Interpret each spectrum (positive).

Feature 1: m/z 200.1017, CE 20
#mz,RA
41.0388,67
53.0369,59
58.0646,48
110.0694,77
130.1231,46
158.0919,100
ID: Tentatively Acetylcitrulline, CC(=O)NC(CCCNC(N)=O)C(=O)O or a related isomer (C8H15N3O4, [M+H-H2O]+). Likely class: Carboxylic acids and derivatives. This scan alone may not settle the call. Eluted at 101 s.
Fragment ions: 41.0388 C3H5+ (loss of C5H9N3O3) | 58.0646 C3H8N+ (loss of C5H6N2O3) | 158.0919 C6H12N3O2+ (loss of C2H2O)
Candidates for C8H15N3O4 [M+H-H2O]+, with the chance of each: Acetylcitrulline, CC(=O)NC(CCCNC(N)=O)C(=O)O (36%) | none of these (64%)

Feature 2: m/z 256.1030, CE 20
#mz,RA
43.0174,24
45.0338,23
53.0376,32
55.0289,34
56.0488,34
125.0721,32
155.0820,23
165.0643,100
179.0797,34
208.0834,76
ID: Tentatively 7,8-Dihydroneopterin, N=c1nc(O)c2c([nH]1)NCC(C(O)C(O)CO)=N2 (C9H13N5O4, [M+H]+). This scan alone may not settle the call. Eluted at 106 s.
Fragment ions: 43.0174 C2H3O+ | 45.0338 C2H5O+ | 53.0376 C4H5+ | 55.0289 C2H3N2+ | 56.0488 C3H6N+ | 179.0797 C7H9N5O+•
Candidates for C9H13N5O4 [M+H]+, with the chance of each: 7,8-Dihydroneopterin, N=c1nc(O)c2c([nH]1)NCC(C(O)C(O)CO)=N2 (64%) | Nc1nc2c(c(=O)[nH]1)NCC(C(O)C(O)CO)=N2 (16%) | Nc1nc2c(c(=O)[nH]1)NCN2CC(=O)C(O)CO (3%) | none of these (17%)

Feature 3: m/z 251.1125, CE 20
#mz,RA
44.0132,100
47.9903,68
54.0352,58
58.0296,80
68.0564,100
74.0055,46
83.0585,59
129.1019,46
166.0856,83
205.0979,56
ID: Composition C11H15N4O3+; not identified further. Another ion of the same compound would help confirm this. Eluted at 105 s.

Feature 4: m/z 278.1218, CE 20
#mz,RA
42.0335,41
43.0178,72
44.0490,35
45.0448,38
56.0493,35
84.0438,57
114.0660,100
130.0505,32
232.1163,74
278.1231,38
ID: C11H20NO7+; most likely C11H19NO7 as [M+H]+. No structure assigned. Likely class: Carboxylic acids and derivatives. This scan alone may not settle the call. Eluted at 102 s.
Fragment ions: 42.0335 C2H4N+ | 43.0178 C2H3O+ | 44.0490 C2H6N+ | 56.0493 C3H6N+ | 84.0438 C4H6NO+ (loss of C7H14O6) | 232.1163 C10H18NO5+ (loss of CH2O2) | 278.1231 C11H20NO7+ (precursor)

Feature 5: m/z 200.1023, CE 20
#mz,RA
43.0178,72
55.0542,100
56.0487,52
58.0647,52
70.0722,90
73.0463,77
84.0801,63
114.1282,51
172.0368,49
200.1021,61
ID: Tentatively Acetylcitrulline, CC(=O)NC(CCCNC(N)=O)C(=O)O or a related isomer (C8H15N3O4, [M+H-H2O]+). Likely class: Carboxylic acids and derivatives. This scan alone may not settle the call. Eluted at 102 s.
Fragment ions: 43.0178 C2H3O+ (loss of C6H11N3O2) | 55.0542 C4H7+ (loss of C4H7N3O3) | 56.0487 C3H6N+ (loss of C5H8N2O3) | 58.0647 C3H8N+ (loss of C5H6N2O3) | 84.0801 C5H10N+ (loss of C3H4N2O3) | 200.1021 C8H14N3O3+ (precursor)
Candidates for C8H15N3O4 [M+H-H2O]+, with the chance of each: Acetylcitrulline, CC(=O)NC(CCCNC(N)=O)C(=O)O (36%) | none of these (64%)

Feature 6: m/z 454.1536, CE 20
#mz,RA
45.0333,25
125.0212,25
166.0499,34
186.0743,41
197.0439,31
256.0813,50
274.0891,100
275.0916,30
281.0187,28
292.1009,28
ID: Tentative composition C17H28NO13+. Eluted at 99 s.
Fragment ions: 45.0333 C2H5O+ | 166.0499 C8H8NO3+ | 197.0439 C9H9O5+ | 256.0813 C11H14NO6+ (loss of C6H14O7) | 292.1009 C11H18NO8+ (loss of C6H10O5)
Candidates for C17H29NO14 [M+H-H2O]+, with the chance of each: CC(=O)NC1C(O)CC(OC2C(O)C(O)OC(CO)C2O)(C(=O)O)OC1C(O)C(O)CO (15%) | Glycan 6-Sialylgalactose, CC(=O)NC1C(O)CC(OCC2OC(O)C(O)C(O)C2O)(C(=O)O)OC1C(O)C(O)CO (8%) | none of these (77%)

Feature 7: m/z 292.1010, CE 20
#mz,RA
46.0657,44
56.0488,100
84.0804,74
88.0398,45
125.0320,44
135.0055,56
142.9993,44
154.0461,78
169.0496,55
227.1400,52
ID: Low-mass fragments fit 84.0804 C5H10N+, 56.0488 C3H6N+. Ranked ion formulas (unconfirmed): C11H18NO8+ (34% of fragment height). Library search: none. Eluted at 105 s.

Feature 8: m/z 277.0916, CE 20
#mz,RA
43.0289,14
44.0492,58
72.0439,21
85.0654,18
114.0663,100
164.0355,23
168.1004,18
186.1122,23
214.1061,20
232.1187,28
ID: Tentative composition C12H13N4O4+. This scan alone may not settle the call. Eluted at 99 s.
Fragment ions: 44.0492 C2H6N+ | 72.0439 C3H6NO+ | 85.0654 C5H9O+ (loss of C7H4N4O3) | 114.0663 C4H8N3O+ (loss of C8H5NO3)

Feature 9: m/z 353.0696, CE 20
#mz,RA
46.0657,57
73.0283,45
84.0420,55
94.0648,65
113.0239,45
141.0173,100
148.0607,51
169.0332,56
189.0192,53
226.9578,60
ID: Low-mass fragments fit 94.0648 C6H8N+, 73.0283 C3H5O2+. No formula scored well. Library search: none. Eluted at 103 s.

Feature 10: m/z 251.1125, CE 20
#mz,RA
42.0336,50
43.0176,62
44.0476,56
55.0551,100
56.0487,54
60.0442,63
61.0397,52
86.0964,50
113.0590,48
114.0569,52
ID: Composition C11H15N4O3+; not identified further. Another ion of the same compound would help confirm this. Eluted at 104 s.
Fragment ions: 42.0336 C2H4N+ | 43.0176 C2H3O+ | 56.0487 C3H6N+ (loss of C8H9N3O3) | 60.0442 C2H6NO+ (loss of C9H9N3O2) | 86.0964 C5H12N+ (loss of C6H3N3O3) | 113.0590 C6H9O2+ (loss of C5H6N4O)

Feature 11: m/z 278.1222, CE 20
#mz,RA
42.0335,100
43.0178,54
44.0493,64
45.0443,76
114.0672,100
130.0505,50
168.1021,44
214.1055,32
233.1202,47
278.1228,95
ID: Tentative composition C11H20NO7+. Likely class: Carboxylic acids and derivatives. Eluted at 100 s.
Fragment ions: 42.0335 C2H4N+ | 43.0178 C2H3O+ | 44.0493 C2H6N+ | 168.1021 C9H14NO2+ (loss of C2H6O5) | 278.1228 C11H20NO7+ (precursor)
Candidates for C11H19NO7 [M+H]+, with the chance of each: O=C(CN1CCCC1C(=O)O)C(O)C(O)C(O)CO (12%) | none of these (88%)

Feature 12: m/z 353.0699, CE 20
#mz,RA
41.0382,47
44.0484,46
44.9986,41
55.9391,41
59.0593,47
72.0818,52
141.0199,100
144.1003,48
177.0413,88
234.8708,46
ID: Possibly a dimer of the ion at 177.0413. Low-mass fragments fit 41.0382 C3H5+. No formula scored well. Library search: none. Eluted at 104 s.

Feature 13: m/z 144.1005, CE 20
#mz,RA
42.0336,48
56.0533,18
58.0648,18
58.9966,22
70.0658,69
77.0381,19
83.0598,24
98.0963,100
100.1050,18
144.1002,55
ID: Precursor loses CH2O2 to 98.0963. Low-mass fragments fit 98.0963 C6H12N+, 83.0598 C4H7N2+, 58.0648 C3H8N+, 42.0336 C2H4N+. No formula scored well. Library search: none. Eluted at 99 s.

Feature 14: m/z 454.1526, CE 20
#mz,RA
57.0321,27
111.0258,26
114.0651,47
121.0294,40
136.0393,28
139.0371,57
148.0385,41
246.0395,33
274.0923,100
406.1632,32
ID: Tentative composition C17H28NO13+. This scan alone may not settle the call. Eluted at 103 s.

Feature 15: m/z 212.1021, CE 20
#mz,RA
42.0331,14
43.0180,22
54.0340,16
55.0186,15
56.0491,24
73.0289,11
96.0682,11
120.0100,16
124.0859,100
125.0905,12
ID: C9H14N3O3+; most likely C9H13N3O3 as [M+H]+. No structure assigned. Likely class: Carboxylic acids and derivatives. Eluted at 100 s.
Fragment ions: 42.0331 C2H4N+ (loss of C7H10N2O3) | 43.0180 C2H3O+ (loss of C7H11N3O2) | 54.0340 C3H4N+ (loss of C6H10N2O3) | 55.0186 C3H3O+ (loss of C6H11N3O2) | 56.0491 C3H6N+ (loss of C6H8N2O3) | 73.0289 C3H5O2+ (loss of C6H9N3O) | 124.0859 C6H10N3+ (loss of C3H4O3)
Candidates for C9H13N3O3 [M+H]+, with the chance of each: N-Acetyl-1-methyl-histidine, CC(=O)NC(Cc1cn(C)cn1)C(=O)O (29%) | 2-acetamido-4-(1H-imidazol-5-yl)butanoic acid, CC(=O)NC(CCc1cnc[nH]1)C(=O)O (8%) | none of these (63%)

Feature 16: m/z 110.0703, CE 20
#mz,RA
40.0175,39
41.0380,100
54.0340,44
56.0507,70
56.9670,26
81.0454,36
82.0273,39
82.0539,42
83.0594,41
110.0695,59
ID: C5H8N3+; most likely C5H7N3 as [M+H]+. No structure assigned. This scan alone may not settle the call. Eluted at 105 s.
Fragment ions: 40.0175 C2H2N+ (loss of C3H6N2) | 41.0380 C3H5+ (loss of C2H3N3) | 54.0340 C3H4N+ (loss of C2H4N2) | 81.0454 C4H5N2+ (loss of CH3N) | 83.0594 C4H7N2+ (loss of HCN)

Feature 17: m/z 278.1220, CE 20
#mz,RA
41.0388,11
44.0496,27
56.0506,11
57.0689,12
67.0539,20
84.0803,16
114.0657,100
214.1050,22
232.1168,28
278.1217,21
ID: Tentative composition C11H20NO7+. Eluted at 100 s.

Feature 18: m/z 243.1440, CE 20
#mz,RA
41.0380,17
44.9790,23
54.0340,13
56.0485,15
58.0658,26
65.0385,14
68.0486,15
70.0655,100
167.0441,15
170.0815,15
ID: Tentative composition C10H19N4O3+. Eluted at 105 s.
Fragment ions: 41.0380 C3H5+ | 54.0340 C3H4N+ (loss of C7H15N3O3) | 56.0485 C3H6N+ (loss of C7H13N3O3) | 58.0658 C3H8N+ (loss of C7H11N3O3) | 65.0385 C5H5+ (loss of C5H14N4O3) | 68.0486 C4H6N+ (loss of C6H13N3O3) | 70.0655 C4H8N+ (loss of C6H11N3O3) | 170.0815 C8H12NO3+ (loss of C2H7N3)

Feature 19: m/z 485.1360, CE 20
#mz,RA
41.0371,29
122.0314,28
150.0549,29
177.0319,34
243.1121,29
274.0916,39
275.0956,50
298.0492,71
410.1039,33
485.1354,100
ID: Precursor loses C2H5NO2 to 410.1039. No formula scored well. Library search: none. Eluted at 103 s.

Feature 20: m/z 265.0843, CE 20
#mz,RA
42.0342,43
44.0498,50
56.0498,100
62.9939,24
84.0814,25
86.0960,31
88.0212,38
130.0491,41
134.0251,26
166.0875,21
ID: Low-mass fragments fit 130.0491 C5H8NO3+, 86.0960 C5H12N+, 56.0498 C3H6N+, 44.0498 C2H6N+, 42.0342 C2H4N+. Ranked ion formulas (unconfirmed): C9H17N2O5S+ (60% of fragment height). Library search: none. Eluted at 105 s.

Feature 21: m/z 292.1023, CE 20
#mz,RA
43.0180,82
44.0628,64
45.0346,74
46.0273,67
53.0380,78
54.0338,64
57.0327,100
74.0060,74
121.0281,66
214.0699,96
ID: Tentative composition C11H18NO8+. Possibly formed in the source. Eluted at 103 s.
Fragment ions: 43.0180 C2H3O+ | 53.0380 C4H5+ | 54.0338 C3H4N+ | 57.0327 C3H5O+ | 121.0281 C7H5O2+ (loss of C4H13NO6) | 214.0699 C9H12NO5+ (loss of C2H6O3)

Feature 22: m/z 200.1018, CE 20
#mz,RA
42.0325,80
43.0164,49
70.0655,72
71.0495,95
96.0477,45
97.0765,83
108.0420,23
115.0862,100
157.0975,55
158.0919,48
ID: Tentatively Acetylcitrulline, CC(=O)NC(CCCNC(N)=O)C(=O)O or a related isomer (C8H15N3O4, [M+H-H2O]+). Likely class: Carboxylic acids and derivatives. Eluted at 101 s.
Fragment ions: 70.0655 C4H8N+ (loss of C4H6N2O3) | 71.0495 C4H7O+ (loss of C4H7N3O2) | 97.0765 C5H9N2+ (loss of C3H5NO3) | 115.0862 C5H11N2O+ (loss of C3H3NO2) | 157.0975 C7H13N2O2+ (loss of HNCO) | 158.0919 C6H12N3O2+ (loss of C2H2O)
Candidates for C8H15N3O4 [M+H-H2O]+, with the chance of each: Acetylcitrulline, CC(=O)NC(CCCNC(N)=O)C(=O)O (44%) | none of these (56%)

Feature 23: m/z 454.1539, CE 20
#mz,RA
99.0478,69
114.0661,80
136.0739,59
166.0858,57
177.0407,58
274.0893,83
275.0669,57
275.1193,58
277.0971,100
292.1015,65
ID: Tentative composition C17H28NO13+. This scan alone may not settle the call. Eluted at 102 s.

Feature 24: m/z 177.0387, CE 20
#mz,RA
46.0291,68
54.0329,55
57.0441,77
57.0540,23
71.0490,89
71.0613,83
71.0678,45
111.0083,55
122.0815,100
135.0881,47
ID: Composition C6H9O6+; not identified further. This scan alone may not settle the call. Much of the strong signal is not assigned to this ion. Eluted at 105 s.

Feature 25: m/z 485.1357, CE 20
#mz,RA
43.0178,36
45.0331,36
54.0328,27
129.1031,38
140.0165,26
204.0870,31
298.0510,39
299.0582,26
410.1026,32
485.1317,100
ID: Low-mass fragments fit 45.0331 C2H5O+, 43.0178 C2H3O+. No formula scored well. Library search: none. Eluted at 104 s.

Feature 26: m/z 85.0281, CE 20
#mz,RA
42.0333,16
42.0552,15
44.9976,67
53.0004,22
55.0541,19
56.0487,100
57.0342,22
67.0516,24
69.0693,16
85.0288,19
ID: Composition C4H5O2+; not identified further. Possibly formed in the source. Much of the strong signal is not assigned to this ion. Eluted at 104 s.

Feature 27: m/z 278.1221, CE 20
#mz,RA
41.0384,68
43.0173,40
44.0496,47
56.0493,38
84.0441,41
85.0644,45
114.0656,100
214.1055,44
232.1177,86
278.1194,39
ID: C11H20NO7+; most likely C11H19NO7 as [M+H]+. No structure assigned. Likely class: Carboxylic acids and derivatives. Eluted at 102 s.
Fragment ions: 41.0384 C3H5+ | 43.0173 C2H3O+ | 44.0496 C2H6N+ | 56.0493 C3H6N+ | 84.0441 C4H6NO+ (loss of C7H14O6) | 85.0644 C5H9O+ (loss of C6H11NO6) | 232.1177 C10H18NO5+ (loss of CH2O2) | 278.1194 C11H20NO7+ (precursor)

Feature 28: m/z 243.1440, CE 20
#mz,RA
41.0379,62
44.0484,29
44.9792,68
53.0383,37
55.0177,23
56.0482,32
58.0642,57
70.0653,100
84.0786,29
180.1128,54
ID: Low-mass fragments fit 70.0653 C4H8N+, 41.0379 C3H5+. No formula scored well. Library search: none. Eluted at 104 s.

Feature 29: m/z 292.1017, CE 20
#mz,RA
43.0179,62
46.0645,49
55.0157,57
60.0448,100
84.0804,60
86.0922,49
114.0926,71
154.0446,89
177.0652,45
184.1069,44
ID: Low-mass fragments fit 84.0804 C5H10N+, 60.0448 C2H6NO+, 46.0645 C2H8N+, 43.0179 C2H3O+. No formula scored well. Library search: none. Eluted at 104 s.

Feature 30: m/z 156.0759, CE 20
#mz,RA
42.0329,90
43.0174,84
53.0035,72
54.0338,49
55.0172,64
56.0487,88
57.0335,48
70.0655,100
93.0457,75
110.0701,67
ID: C6H10N3O2+; most likely C6H9N3O2 as [M+H]+. No structure assigned. Likely class: Carboxylic acids and derivatives. Eluted at 103 s.
Fragment ions: 42.0329 C2H4N+ (loss of C4H6N2O2) | 43.0174 C2H3O+ (loss of C4H7N3O) | 54.0338 C3H4N+ (loss of C3H6N2O2) | 55.0172 C3H3O+ (loss of C3H7N3O) | 56.0487 C3H6N+ (loss of C3H4N2O2) | 57.0335 C3H5O+ (loss of C3H5N3O) | 70.0655 C4H8N+ (loss of C2H2N2O2) | 110.0701 C5H8N3+ (loss of CH2O2)
Candidates for C6H9N3O2 [M+H]+, with the chance of each: histidine, NC(Cc1c[nH]cn1)C(=O)O (49%) | medazomide, CN1N=C(C(N)=O)CCC1=O (5%) | 4-azido-6,8-dioxabicyclo[3.2.1]octane, [N-]=[N+]=NC1CCC2COC1O2 (4%) | none of these (42%)

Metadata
Source: Homo sapiens
MS platform: Bruker TIMS tof MS
Sample metadata: extract: FASP residue (concentrate); material: urine; chromatography: Reversed phase; Bruker Intensity Solo 1.8 C18-2 (2.1 × 100 mm 1.8 μm 90 Å)
Study: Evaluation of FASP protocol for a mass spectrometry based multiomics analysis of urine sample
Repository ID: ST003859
